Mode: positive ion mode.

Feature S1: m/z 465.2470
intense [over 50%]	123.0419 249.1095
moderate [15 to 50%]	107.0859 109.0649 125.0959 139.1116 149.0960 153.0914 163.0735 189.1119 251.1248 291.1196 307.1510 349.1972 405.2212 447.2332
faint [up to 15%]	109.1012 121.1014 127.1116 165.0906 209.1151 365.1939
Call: Small ions: 121.1014 C9H13+, 109.1012 C8H13+, 109.0649 C7H9O+, 107.0859 C8H11+. Elutes at 3.8 min.

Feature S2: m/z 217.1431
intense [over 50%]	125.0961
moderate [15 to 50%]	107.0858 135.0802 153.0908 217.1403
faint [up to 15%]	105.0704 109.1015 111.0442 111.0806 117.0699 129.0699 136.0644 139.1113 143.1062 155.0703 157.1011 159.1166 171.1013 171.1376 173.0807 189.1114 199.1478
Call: Small ions: 125.0961 C8H13O+, 109.1015 C8H13+. Elutes at 3.8 min.

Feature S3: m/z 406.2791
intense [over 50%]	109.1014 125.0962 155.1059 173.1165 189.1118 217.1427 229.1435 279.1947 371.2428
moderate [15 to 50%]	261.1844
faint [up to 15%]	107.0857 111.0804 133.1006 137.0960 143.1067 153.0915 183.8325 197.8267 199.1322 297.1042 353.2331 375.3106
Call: Small ions: 153.0915 C9H13O2+, 143.1067 C8H15O2+, 133.1006 C10H13+, 125.0962 C8H13O+, 109.1014 C8H13+, 107.0857 C8H11+. Elutes at 4.0 min.

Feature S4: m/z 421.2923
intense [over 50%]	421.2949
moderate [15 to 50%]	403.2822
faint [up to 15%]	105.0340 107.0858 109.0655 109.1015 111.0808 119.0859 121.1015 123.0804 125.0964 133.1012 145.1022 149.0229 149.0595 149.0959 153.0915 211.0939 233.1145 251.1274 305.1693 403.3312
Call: Small ions: 133.1012 C10H13+, 125.0964 C8H13O+, 109.1015 C8H13+. Elutes at 4.1 min.

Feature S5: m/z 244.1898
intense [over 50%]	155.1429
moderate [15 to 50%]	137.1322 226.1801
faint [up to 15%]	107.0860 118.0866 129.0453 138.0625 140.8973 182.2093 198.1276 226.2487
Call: Small ions: 137.1322 C10H17+, 118.0866 C5H12NO2+. Elutes at 4.4 min.

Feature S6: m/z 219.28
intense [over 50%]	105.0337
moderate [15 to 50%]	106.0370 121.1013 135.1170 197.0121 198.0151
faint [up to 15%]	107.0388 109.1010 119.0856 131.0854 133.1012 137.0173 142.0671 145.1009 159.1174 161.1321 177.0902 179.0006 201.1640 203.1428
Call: Unassigned. Elutes at 4.9 min.

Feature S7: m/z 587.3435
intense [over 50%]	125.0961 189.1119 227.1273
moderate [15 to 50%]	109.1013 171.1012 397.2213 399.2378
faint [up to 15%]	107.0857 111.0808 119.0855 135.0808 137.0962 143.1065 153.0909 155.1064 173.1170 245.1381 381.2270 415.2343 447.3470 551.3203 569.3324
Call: Small ions: 135.0808 C9H11O+, 125.0961 C8H13O+, 109.1013 C8H13+, 107.0857 C8H11+. Elutes at 5.1 min.

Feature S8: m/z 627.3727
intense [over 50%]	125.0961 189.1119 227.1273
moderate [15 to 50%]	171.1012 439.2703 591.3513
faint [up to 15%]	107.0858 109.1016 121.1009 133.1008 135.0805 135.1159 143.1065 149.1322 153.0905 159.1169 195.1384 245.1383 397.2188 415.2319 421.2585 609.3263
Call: Small ions: 159.1169 C12H15+, 149.1322 C11H17+, 135.0805 C9H11O+, 133.1008 C10H13+, 125.0961 C8H13O+, 121.1009 C9H13+, 107.0858 C8H11+. Elutes at 5.2 min.

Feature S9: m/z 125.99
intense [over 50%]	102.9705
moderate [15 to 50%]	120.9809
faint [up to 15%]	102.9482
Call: Likely inorganic or metal-containing ion. Elutes at 5.3 min.

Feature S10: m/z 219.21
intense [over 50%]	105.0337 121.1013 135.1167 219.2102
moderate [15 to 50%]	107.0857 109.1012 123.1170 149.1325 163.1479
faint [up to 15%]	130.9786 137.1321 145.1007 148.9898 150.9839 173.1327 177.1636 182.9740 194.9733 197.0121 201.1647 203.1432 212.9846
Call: Small ions: 163.1479 C12H19+, 149.1325 C11H17+, 137.1321 C10H17+, 135.1167 C10H15+, 123.1170 C9H15+, 121.1013 C9H13+, 109.1012 C8H13+, 107.0857 C8H11+. Elutes at 5.3 min.

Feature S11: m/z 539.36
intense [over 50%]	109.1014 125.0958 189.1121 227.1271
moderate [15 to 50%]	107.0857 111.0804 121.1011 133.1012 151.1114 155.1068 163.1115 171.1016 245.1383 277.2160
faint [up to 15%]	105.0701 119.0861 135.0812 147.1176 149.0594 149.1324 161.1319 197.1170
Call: Small ions: 161.1319 C12H17+, 155.1068 C9H15O2+, 149.1324 C11H17+, 147.1176 C11H15+, 135.0812 C9H11O+, 133.1012 C10H13+, 121.1011 C9H13+, 119.0861 C9H11+, 109.1014 C8H13+, 107.0857 C8H11+, 105.0701 C8H9+. Elutes at 5.3 min.

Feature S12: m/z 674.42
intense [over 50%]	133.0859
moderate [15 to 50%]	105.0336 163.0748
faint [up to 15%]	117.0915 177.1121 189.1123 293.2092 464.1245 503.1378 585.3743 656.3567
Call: Small ions: 117.0915 C6H13O2+. Elutes at 5.5 min.

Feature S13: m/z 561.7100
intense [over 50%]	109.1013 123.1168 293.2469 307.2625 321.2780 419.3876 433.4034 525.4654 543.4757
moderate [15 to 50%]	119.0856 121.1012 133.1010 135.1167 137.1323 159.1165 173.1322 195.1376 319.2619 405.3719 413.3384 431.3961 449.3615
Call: Small ions: 173.1322 C13H17+, 159.1165 C12H15+, 137.1323 C10H17+, 135.1167 C10H15+, 133.1010 C10H13+, 123.1168 C9H15+, 121.1012 C9H13+, 119.0856 C9H11+, 109.1013 C8H13+. Elutes at 5.6 min.

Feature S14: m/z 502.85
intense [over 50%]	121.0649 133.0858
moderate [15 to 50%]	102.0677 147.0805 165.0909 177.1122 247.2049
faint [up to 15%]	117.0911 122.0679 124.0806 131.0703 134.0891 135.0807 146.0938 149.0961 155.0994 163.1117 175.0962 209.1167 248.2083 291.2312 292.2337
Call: Small ions: 149.0961 C10H13O+, 131.0703 C6H11O3+, 121.0649 C8H9O+. Elutes at 5.7 min.

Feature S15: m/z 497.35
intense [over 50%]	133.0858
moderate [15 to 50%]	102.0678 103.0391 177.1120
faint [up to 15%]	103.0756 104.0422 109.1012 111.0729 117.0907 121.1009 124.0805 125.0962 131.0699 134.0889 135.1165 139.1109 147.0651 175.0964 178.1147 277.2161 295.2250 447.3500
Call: Small ions: 121.1009 C9H13+, 103.0756 C5H11O2+, 103.0391 C4H7O3+. Elutes at 6.1 min.

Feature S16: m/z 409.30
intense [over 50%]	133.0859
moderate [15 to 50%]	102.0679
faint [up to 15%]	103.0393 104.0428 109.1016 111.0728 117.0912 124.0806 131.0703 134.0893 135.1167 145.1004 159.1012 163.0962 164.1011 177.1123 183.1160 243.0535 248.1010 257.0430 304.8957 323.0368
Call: Small ions: 133.0859 C6H13O3+, 103.0393 C4H7O3+. Possible markers: 133.0859 (polyethylene glycol unit). Elutes at 6.1 min.

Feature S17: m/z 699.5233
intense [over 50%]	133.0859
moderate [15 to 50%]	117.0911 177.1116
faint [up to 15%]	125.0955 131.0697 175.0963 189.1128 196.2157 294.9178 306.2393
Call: Small ions: 117.0911 C6H13O2+. Elutes at 6.3 min.

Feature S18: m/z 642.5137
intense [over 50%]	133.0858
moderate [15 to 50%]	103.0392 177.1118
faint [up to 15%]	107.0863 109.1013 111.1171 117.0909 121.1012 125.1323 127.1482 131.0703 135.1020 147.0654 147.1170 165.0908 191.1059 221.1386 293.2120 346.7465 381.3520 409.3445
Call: Small ions: 131.0703 C6H11O3+, 103.0392 C4H7O3+. Elutes at 6.4 min.

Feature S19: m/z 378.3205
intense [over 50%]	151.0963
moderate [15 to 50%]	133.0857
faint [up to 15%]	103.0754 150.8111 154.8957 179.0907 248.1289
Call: Small ions: 103.0754 C5H11O2+. Elutes at 6.8 min.

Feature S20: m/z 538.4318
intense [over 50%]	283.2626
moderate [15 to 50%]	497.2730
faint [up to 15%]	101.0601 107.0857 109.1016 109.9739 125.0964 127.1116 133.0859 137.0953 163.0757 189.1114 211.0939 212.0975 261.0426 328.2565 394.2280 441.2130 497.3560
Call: Small ions: 133.0859 C6H13O3+. Elutes at 6.9 min.

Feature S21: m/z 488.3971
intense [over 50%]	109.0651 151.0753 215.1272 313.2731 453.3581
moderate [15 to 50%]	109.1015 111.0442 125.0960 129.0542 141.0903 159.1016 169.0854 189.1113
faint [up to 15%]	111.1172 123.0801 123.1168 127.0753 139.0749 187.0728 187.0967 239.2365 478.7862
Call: Small ions: 159.1016 C8H15O3+, 123.1168 C9H15+, 111.1172 C8H15+, 111.0442 C6H7O2+, 109.1015 C8H13+, 109.0651 C7H9O+. Elutes at 7.4 min.

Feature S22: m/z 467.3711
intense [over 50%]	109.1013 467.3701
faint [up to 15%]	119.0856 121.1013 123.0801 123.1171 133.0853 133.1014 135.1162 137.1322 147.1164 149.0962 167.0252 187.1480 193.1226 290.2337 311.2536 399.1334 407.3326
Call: Small ions: 149.0962 C10H13O+, 147.1164 C11H15+, 137.1322 C10H17+, 135.1162 C10H15+, 133.1014 C10H13+, 123.1171 C9H15+, 121.1013 C9H13+, 119.0856 C9H11+, 109.1013 C8H13+. Elutes at 7.4 min.

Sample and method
The study covers: Homo sapiens, Felis catus
Instrument: qExactive
Method: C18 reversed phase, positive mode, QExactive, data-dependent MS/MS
Extract: 70% methanol swab extract
Project: Fermentation Festival Samples GNPS
